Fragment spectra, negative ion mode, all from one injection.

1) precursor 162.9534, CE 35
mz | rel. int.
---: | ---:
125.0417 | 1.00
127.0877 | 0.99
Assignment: Likely inorganic or metal-containing ion. A better scan would help confirm this. Elutes at 2875 s.

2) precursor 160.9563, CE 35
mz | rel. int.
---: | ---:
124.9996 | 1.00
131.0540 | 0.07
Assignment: Tentative composition C6H3Cl2O-. Possibly formed in the source. Some main peaks are unassigned, so the spectrum may be mixed. Elutes at 2878 s.

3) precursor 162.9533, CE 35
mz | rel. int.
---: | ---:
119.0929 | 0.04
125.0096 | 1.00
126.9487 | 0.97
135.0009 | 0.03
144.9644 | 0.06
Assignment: Likely inorganic or metal-containing ion. A better scan would help confirm this. Elutes at 2873 s.

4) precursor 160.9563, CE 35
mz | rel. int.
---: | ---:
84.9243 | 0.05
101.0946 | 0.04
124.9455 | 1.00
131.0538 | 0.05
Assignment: Likely inorganic or metal-containing ion. Elutes at 2873 s.

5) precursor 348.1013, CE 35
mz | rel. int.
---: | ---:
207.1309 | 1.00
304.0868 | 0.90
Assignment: Tentative composition C16H18N3O4S-. A better scan would help confirm this. Some main peaks are unassigned, so the spectrum may be mixed. Elutes at 2888 s.

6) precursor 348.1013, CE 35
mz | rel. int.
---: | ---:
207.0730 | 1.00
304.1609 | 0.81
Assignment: Tentatively Ampicillin, CC1(C)SC2C(NC(=O)C(N)c3ccccc3)C(=O)N2C1C(=O)O or a related isomer (C16H19N3O4S, [M-H]-). A better scan would help confirm this. Elutes at 2872 s.
Ranked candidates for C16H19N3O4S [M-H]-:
68% Ampicillin, CC1(C)SC2C(NC(=O)C(N)c3ccccc3)C(=O)N2C1C(=O)O
3% Penicillin T, CC1(C)SC2C(NC(=O)Cc3ccc(N)cc3)C(=O)N2C1C(=O)O
29% none of these

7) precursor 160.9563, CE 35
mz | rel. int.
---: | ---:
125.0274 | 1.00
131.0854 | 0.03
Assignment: Tentative composition C6H3Cl2O-. Possibly formed in the source. Some main peaks are unassigned, so the spectrum may be mixed. Elutes at 2881 s.

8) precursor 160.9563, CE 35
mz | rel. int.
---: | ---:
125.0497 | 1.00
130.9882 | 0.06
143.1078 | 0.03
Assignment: Ion formula C6H3Cl2O-; adduct and structure open. Possibly formed in the source. Some main peaks are unassigned, so the spectrum may be mixed. Elutes at 2885 s.

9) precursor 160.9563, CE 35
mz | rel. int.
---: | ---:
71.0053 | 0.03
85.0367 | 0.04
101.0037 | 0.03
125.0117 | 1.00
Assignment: Tentative composition C6H3Cl2O-. Possibly formed in the source. Some main peaks are unassigned, so the spectrum may be mixed. Elutes at 2876 s.

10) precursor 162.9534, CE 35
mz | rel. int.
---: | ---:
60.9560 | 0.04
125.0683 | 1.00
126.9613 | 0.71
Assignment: Likely inorganic or metal-containing ion. A better scan would help confirm this. Elutes at 2877 s.

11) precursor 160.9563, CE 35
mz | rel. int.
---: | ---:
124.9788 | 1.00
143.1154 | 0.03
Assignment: Tentative composition C6H3Cl2O-. Possibly formed in the source. Elutes at 2883 s.

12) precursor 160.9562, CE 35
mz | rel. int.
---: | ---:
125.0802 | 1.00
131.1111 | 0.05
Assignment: Ion formula C6H3Cl2O-; adduct and structure open. Possibly formed in the source. Some main peaks are unassigned, so the spectrum may be mixed. Elutes at 2890 s.

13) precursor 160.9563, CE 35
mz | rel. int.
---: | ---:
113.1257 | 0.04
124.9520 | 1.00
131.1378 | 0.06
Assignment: Tentative composition C6H3Cl2O-. Possibly formed in the source. Some main peaks are unassigned, so the spectrum may be mixed. Elutes at 2879 s.

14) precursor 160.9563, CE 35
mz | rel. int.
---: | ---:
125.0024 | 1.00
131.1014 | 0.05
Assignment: Ion formula C6H3Cl2O-; adduct and structure open. Possibly formed in the source. Some main peaks are unassigned, so the spectrum may be mixed. Elutes at 2888 s.

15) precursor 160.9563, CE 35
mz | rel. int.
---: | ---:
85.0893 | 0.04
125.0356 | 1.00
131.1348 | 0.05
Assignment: Tentative composition C6H3Cl2O-. Possibly formed in the source. Some main peaks are unassigned, so the spectrum may be mixed. Elutes at 2874 s.

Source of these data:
Listed for the study as a whole: Jatropha curcas, blank sample
MS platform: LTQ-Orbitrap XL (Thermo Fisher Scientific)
This injection: tissue: fruit; organism: Jatropha curcas; dev stage: stage 3; isolate: KDRI2022_SE15_JC0003
Study: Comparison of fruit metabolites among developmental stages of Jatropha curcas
